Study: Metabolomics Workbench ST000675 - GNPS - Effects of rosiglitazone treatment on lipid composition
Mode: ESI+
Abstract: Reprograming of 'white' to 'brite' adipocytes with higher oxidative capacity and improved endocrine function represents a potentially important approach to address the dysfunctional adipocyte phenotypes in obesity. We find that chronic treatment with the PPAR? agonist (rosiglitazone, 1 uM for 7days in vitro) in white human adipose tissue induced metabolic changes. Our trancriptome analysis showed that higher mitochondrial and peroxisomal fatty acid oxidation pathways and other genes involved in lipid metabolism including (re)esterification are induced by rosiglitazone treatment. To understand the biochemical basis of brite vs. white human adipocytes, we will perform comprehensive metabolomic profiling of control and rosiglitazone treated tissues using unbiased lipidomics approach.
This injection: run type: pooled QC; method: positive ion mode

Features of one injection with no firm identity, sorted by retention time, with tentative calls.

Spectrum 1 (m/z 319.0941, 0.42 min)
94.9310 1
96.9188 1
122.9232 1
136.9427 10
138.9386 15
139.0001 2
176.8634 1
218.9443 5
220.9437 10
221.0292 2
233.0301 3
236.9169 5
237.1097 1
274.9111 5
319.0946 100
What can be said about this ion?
Ion formula probably C15H20KO5+. Another ion of the same compound would help confirm this.

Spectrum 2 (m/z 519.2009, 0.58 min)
437.1931 100 (C24H30NaO6+ loss of C4H2O2)
459.1826 15 (C28H27O6+ loss of H5NaO2)
Annotation?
Ion formula probably C28H32NaO8+.

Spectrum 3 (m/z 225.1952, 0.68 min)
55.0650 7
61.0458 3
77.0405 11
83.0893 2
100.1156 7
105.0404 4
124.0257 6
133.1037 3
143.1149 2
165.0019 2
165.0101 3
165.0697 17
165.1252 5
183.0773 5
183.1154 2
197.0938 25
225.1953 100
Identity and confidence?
Ion formula probably C13H25N2O+. The call may need more than this one scan.
